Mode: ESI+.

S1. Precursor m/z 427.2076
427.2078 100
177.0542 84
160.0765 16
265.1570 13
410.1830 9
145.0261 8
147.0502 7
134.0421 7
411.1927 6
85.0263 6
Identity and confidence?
Ion C20H31N2O8+, likely [M+H]+ of C20H30N2O8; structure open. RT = 73 s

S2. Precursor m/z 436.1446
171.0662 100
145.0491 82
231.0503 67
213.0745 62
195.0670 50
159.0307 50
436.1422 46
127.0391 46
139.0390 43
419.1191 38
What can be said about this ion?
Neutral losses: NH3 to 419.1191. Best ion formula, uncertain: C17H26NO12+. This scan alone may not settle the call. RT = 85 s

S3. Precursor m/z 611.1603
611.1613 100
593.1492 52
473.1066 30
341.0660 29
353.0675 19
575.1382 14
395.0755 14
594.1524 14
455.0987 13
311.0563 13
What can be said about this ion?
Neutral losses: H2O to 593.1492, 2 H2O to 575.1382. Composition C27H31O16+; not identified further. RT = 101 s

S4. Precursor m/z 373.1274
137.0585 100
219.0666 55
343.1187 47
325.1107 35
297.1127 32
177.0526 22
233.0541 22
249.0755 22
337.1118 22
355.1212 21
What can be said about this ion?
No annotation. RT = 113 s

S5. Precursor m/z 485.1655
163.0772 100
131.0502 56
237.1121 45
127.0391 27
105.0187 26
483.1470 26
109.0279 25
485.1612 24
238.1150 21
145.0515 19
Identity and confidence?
Best ion formula, uncertain: C22H29O12+. RT = 114 s

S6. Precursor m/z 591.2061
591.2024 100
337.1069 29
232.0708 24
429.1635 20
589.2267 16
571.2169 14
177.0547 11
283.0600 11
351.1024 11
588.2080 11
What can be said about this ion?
Composition C27H36NaO13+; not identified further. Another ion of the same compound would help confirm this. RT = 129 s

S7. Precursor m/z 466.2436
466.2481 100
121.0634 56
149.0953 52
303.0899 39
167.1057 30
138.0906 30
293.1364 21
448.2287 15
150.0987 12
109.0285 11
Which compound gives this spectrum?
Small ions: 109.0285 C6H5O2+. RT = 132 s

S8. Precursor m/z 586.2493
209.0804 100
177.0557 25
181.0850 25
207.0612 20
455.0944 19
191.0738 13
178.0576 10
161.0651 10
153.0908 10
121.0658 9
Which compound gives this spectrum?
[M+NH4]+ of C27H36O13; a weak lead is Citrusin B, COc1cc(C(O)C(CO)Oc2c(OC)cc(C=CCO)cc2OC)ccc1OC1OC(CO)C(O)C(O)C1O or something close to it. This scan alone may not settle the call. RT = 138 s.
Candidates for C27H36O13 [M+NH4]+, with the chance of each: Citrusin B, COc1cc(C(O)C(CO)Oc2c(OC)cc(C=CCO)cc2OC)ccc1OC1OC(CO)C(O)C(O)C1O 0.27; Guaiacylglycerol beta-sinapyl ether 7-O-glucoside, COc1cc(C(OC2OC(CO)C(O)C(O)C2O)C(CO)Oc2c(OC)cc(C=CCO)cc2OC)ccc1O 0.10; COc1cc(C(O)C(CO)Oc2c(OC)cc(C=CCOC3OC(CO)C(O)C(O)C3O)cc2OC)ccc1O 0.03; something else 0.60

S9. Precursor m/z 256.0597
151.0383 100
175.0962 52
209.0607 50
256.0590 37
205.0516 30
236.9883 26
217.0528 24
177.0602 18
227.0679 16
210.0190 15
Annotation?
Neutral losses: C2H6O to 210.0190. Tentatively Imidacloprid, O=[N+]([O-])N=C1NCCN1Cc1ccc(Cl)nc1 (C9H10ClN5O2, [M+H]+). RT = 139 s

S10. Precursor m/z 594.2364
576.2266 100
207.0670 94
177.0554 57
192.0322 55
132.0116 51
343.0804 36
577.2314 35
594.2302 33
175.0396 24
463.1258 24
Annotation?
Neutral losses: H2O to 576.2266. RT = 142 s

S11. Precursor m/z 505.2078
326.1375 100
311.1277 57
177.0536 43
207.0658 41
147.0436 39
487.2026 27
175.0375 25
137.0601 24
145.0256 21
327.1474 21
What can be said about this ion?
Small ions: 137.0601 C8H9O2+. RT = 144 s

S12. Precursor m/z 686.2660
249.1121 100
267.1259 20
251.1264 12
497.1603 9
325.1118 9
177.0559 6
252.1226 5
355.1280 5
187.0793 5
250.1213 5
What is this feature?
Ion C31H44NO16+, likely [M+NH4]+ of C31H40O16; structure open. RT = 146 s

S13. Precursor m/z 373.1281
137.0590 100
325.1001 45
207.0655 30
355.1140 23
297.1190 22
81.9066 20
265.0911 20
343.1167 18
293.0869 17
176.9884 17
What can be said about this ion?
Neutral losses: CH2O to 343.1167. Best ion formula, uncertain: C20H21O7+. Some main peaks are unassigned, so the spectrum may be mixed. RT = 152 s

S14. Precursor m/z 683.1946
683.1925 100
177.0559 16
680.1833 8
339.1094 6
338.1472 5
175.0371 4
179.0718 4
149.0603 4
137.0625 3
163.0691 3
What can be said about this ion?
Composition C32H36NaO15+; not identified further. Another ion of the same compound would help confirm this. RT = 158 s

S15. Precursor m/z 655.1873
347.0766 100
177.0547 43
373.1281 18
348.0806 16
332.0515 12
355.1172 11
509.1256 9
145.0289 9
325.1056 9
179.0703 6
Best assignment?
Composition C29H35O17+; not identified further. This scan alone may not settle the call. RT = 165 s

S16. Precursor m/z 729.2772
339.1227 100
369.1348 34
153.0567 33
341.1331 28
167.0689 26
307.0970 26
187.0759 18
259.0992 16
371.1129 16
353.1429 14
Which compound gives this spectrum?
Best ion formula, uncertain: C37H45O15+. RT = 181 s

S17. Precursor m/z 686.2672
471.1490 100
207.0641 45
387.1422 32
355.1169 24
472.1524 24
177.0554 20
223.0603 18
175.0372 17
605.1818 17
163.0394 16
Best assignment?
Ion C31H44NO16+, likely [M+NH4]+ of C31H40O16; structure open. Another ion of the same compound would help confirm this. RT = 198 s

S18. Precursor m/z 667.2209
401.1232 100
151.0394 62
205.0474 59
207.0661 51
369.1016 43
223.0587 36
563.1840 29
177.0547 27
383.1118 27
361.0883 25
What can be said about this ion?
Ion C31H39O16+, likely [M+H]+ of C31H38O16; structure open. RT = 205 s

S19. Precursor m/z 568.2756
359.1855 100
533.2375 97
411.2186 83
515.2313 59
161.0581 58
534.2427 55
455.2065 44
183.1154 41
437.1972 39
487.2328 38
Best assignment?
Neutral losses: H2O + NH3 to 533.2375. RT = 214 s

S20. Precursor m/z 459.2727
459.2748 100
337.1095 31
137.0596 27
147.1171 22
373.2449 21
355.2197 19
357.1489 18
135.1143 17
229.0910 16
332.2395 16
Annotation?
Best ion formula, uncertain: C27H39O6+. Another ion of the same compound would help confirm this. Some main peaks are unassigned, so the spectrum may be mixed. RT = 233 s

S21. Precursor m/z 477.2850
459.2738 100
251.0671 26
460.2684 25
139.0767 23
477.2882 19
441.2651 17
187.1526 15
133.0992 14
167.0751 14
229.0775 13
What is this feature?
Neutral losses: H2O to 459.2738, 2 H2O to 441.2651. Best ion formula, uncertain: C27H41O7+. RT = 234 s

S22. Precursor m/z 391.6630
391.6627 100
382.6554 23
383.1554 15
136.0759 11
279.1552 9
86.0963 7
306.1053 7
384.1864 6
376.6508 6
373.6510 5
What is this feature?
Small ions: 136.0759 C8H10NO+, 86.0963 C5H12N+. Often a marker: 136.0759 (tyrosine immonium), 86.0963 (leucine or isoleucine immonium); isomers are possible. RT = 235 s

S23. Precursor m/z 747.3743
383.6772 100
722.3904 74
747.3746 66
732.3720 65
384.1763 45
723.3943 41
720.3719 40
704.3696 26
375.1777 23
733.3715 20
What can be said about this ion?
Neutral losses: HNCO to 704.3696. RT = 235 s

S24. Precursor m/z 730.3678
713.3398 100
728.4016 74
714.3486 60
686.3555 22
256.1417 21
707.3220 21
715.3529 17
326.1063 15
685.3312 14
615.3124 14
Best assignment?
Neutral losses: NH3 to 713.3398. Best ion formula, uncertain: C37H48N9O7+. Another ion of the same compound would help confirm this. RT = 239 s

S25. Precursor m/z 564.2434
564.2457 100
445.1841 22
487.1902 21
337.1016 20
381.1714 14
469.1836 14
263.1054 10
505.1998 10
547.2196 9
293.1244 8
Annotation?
Unassigned. RT = 240 s

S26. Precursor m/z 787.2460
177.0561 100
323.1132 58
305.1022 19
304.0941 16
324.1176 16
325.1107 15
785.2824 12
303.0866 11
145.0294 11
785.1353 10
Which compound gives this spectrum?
Best ion formula, uncertain: C38H43O18+. RT = 246 s

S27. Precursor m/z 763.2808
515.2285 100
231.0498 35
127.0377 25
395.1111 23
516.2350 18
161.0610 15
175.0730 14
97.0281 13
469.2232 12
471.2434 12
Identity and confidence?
Small ions: 97.0281 C5H5O2+. RT = 273 s

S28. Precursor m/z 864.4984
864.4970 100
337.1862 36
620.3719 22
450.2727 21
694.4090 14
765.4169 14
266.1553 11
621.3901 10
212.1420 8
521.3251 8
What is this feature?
No confident match or formula. RT = 287 s

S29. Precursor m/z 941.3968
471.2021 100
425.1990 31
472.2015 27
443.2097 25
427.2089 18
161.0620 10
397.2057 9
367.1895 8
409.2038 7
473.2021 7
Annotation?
Composition C52H61O16+; not identified further. RT = 293 s

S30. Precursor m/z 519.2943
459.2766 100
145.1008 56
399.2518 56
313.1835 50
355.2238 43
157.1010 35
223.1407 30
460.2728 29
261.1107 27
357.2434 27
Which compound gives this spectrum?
Small ions: 157.1010 C12H13+. RT = 294 s

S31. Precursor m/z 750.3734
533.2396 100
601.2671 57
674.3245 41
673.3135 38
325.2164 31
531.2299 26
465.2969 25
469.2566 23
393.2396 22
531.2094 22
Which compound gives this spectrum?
Not annotated. RT = 301 s

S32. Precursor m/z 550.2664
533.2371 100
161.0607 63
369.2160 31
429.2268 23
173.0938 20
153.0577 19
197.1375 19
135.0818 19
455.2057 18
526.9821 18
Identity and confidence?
Best ion formula, uncertain: C28H40NO10+. This scan alone may not settle the call. RT = 302 s

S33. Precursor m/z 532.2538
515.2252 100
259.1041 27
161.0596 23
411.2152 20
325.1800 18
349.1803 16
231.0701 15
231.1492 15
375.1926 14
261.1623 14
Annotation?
Best ion formula, uncertain: C28H38NO9+. This scan alone may not settle the call. RT = 307 s

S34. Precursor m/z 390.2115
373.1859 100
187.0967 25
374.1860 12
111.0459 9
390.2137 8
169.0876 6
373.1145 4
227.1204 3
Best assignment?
Neutral losses: NH3 to 373.1859. Ion C18H32NO8+, likely [M+NH4]+ of C18H28O8; structure open. This scan alone may not settle the call. RT = 314 s

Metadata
Organism or sample type: Citrus sinensis
MS platform: maXis 4G
Preparation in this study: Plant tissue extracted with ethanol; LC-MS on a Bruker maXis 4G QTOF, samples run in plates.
Run details: strain: Valencia; genotype: rootstock: Swingle; health: Unclassified; material: Budwood; hlb disease rating: 2
Data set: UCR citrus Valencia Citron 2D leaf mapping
